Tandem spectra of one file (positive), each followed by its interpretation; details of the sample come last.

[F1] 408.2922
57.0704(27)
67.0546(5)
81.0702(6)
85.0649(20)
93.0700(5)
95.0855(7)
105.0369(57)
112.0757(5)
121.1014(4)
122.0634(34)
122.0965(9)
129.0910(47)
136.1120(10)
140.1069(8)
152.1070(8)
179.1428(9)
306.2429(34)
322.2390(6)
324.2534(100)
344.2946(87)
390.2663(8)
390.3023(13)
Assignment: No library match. Formula: undetermined. Small ions: 152.1070 C9H14NO+, 140.1069 C8H14NO+, 136.1120 C9H14N+, 129.0910 C7H13O2+, 122.0965 C8H12N+, 112.0757 C6H10NO+, 95.0855 C7H11+, 85.0649 C5H9O+, 81.0702 C6H9+, 67.0546 C5H7+. tR 6.9 min.

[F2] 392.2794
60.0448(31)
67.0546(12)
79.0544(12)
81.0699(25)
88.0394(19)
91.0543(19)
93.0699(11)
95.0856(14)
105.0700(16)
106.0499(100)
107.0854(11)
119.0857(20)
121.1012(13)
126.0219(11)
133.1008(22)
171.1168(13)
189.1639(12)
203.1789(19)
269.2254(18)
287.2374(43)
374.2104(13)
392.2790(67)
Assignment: Tentatively the lipid FA 20:4 amide of serine (C23H37NO4, [M+H]+). (p = 0.55). tR 6.8 min.
Peak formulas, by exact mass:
m/z 392.2790 precursor
m/z 287.2374 C20H31O+ (loss of C3H7NO3)
m/z 269.2254 C20H29+ (loss of C3H9NO4)
m/z 203.1789 C15H23+ (loss of C8H15NO4)
m/z 189.1639 C14H21+
m/z 171.1168 C13H15+
m/z 133.1008 C10H13+
m/z 121.1012 C9H13+
m/z 119.0857 C9H11+
m/z 107.0854 C8H11+
m/z 106.0499 C3H8NO3+
m/z 105.0700 C8H9+
m/z 95.0856 C7H11+
m/z 93.0699 C7H9+
m/z 91.0543 C7H7+
m/z 88.0394 C3H6NO2+
m/z 81.0699 C6H9+
m/z 79.0544 C6H7+
m/z 67.0546 C5H7+
m/z 60.0448 C2H6NO+

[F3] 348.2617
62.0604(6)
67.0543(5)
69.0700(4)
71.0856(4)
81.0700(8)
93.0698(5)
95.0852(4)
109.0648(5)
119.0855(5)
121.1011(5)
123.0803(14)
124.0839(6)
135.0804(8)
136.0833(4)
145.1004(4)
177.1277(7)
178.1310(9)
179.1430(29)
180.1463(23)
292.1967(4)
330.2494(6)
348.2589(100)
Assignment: The ion is C22H35O3+. The selected precursor is its M+1 isotope peak. (p = 0.97). tR 6.8 min.

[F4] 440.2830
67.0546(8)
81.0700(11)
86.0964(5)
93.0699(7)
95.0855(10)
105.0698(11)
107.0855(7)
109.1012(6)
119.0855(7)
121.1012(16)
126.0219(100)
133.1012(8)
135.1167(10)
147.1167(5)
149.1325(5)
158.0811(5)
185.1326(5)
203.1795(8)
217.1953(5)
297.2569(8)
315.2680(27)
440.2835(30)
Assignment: Tentatively the lipid FA 22:4 amide of taurine (C24H41NO4S, [M+H]+). (p = 0.57). tR 6.8 min.
Peak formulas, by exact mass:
m/z 440.2835 precursor
m/z 315.2680 C22H35O+ (loss of C2H7NO3S)
m/z 297.2569 C22H33+ (loss of C2H9NO4S)
m/z 217.1953 C16H25+
m/z 203.1795 C15H23+
m/z 185.1326 C14H17+
m/z 158.0811 C7H12NO3+
m/z 149.1325 C11H17+
m/z 147.1167 C11H15+
m/z 135.1167 C10H15+
m/z 133.1012 C10H13+
m/z 126.0219 C2H8NO3S+
m/z 121.1012 C9H13+
m/z 119.0855 C9H11+
m/z 109.1012 C8H13+
m/z 107.0855 C8H11+
m/z 105.0698 C8H9+
m/z 95.0855 C7H11+
m/z 93.0699 C7H9+
m/z 86.0964 C5H12N+
m/z 81.0700 C6H9+
m/z 67.0546 C5H7+

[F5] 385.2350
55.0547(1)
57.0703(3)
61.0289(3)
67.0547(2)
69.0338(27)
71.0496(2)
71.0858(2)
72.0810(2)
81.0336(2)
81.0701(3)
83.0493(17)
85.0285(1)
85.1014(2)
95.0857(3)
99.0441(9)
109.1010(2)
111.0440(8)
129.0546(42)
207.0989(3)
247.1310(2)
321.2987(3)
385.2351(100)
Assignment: Tentative composition C22H34NaO4+. (p = 0.53). tR 6.8 min.
Peak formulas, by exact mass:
m/z 385.2351 precursor
m/z 247.1310 C13H20NaO3+ (loss of C9H14O)
m/z 207.0989 C10H16NaO3+ (loss of C12H18O)
m/z 129.0546 C6H9O3+
m/z 111.0440 C6H7O2+
m/z 99.0441 C5H7O2+
m/z 95.0857 C7H11+
m/z 85.1014 C6H13+
m/z 83.0493 C5H7O+
m/z 81.0701 C6H9+
m/z 81.0336 C5H5O+
m/z 71.0858 C5H11+
m/z 71.0496 C4H7O+
m/z 69.0338 C4H5O+
m/z 61.0289 C2H5O2+
m/z 57.0703 C4H9+

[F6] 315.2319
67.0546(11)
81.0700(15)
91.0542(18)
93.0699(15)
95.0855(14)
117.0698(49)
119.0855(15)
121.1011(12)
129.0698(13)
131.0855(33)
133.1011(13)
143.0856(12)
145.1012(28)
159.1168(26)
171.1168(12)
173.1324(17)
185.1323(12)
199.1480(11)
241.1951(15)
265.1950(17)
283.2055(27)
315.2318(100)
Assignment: Tentatively the lipid FA 20:5;O methyl ester (C21H32O3, [M+H-H2O]+). (p = 0.84). tR 6.9 min.
Peak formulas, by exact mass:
m/z 315.2318 precursor
m/z 283.2055 C20H27O+ (loss of CH4O)
m/z 265.1950 C20H25+ (loss of CH6O2)
m/z 241.1951 C18H25+ (loss of C3H6O2)
m/z 199.1480 C15H19+ (loss of C6H12O2)
m/z 185.1323 C14H17+ (loss of C7H14O2)
m/z 173.1324 C13H17+ (loss of C8H14O2)
m/z 171.1168 C13H15+ (loss of C8H16O2)
m/z 159.1168 C12H15+ (loss of C9H16O2)
m/z 145.1012 C11H13+ (loss of C10H18O2)
m/z 143.0856 C11H11+ (loss of C10H20O2)
m/z 133.1011 C10H13+ (loss of C11H18O2)
m/z 131.0855 C10H11+ (loss of C11H20O2)
m/z 129.0698 C10H9+ (loss of C11H22O2)
m/z 121.1011 C9H13+ (loss of C12H18O2)
m/z 119.0855 C9H11+ (loss of C12H20O2)
m/z 117.0698 C9H9+ (loss of C12H22O2)
m/z 95.0855 C7H11+
m/z 93.0699 C7H9+
m/z 91.0542 C7H7+
m/z 81.0700 C6H9+
m/z 67.0546 C5H7+

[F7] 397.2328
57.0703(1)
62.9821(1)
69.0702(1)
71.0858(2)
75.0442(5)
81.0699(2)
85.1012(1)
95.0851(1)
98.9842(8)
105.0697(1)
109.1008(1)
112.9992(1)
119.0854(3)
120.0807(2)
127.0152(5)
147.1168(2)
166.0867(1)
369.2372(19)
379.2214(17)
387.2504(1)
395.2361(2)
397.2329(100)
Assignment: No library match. Formula: undetermined. Precursor loses H2O to 379.2214, CO to 369.2372. Small ions: 147.1168 C11H15+, 120.0807 C8H10N+, 119.0854 C9H11+, 85.1012 C6H13+, 81.0699 C6H9+, 75.0442 C3H7O2+, 71.0858 C5H11+, 69.0702 C5H9+, 57.0703 C4H9+. tR 6.8 min.

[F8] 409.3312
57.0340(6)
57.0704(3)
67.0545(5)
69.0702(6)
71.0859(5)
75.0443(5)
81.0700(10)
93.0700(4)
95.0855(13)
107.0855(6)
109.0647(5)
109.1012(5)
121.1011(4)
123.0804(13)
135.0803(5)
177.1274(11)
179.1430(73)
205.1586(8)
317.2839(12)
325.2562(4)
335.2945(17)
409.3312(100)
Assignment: Probably MG 22:3, C25H44O4, as [M+H]+. (p = 0.74). tR 6.9 min.
Peak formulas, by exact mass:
m/z 409.3312 precursor
m/z 335.2945 C22H39O2+ (loss of C3H6O2)
m/z 317.2839 C22H37O+ (loss of C3H8O3)
m/z 205.1586 C14H21O+
m/z 179.1430 C12H19O+
m/z 177.1274 C12H17O+
m/z 135.0803 C9H11O+
m/z 123.0804 C8H11O+
m/z 121.1011 C9H13+
m/z 109.1012 C8H13+
m/z 109.0647 C7H9O+
m/z 107.0855 C8H11+
m/z 95.0855 C7H11+
m/z 93.0700 C7H9+
m/z 81.0700 C6H9+
m/z 75.0443 C3H7O2+
m/z 71.0859 C5H11+
m/z 69.0702 C5H9+
m/z 67.0545 C5H7+
m/z 57.0704 C4H9+
m/z 57.0340 C3H5O+

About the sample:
Source given for the study: environmental samples
Mass spectrometer: Q Exactive
Study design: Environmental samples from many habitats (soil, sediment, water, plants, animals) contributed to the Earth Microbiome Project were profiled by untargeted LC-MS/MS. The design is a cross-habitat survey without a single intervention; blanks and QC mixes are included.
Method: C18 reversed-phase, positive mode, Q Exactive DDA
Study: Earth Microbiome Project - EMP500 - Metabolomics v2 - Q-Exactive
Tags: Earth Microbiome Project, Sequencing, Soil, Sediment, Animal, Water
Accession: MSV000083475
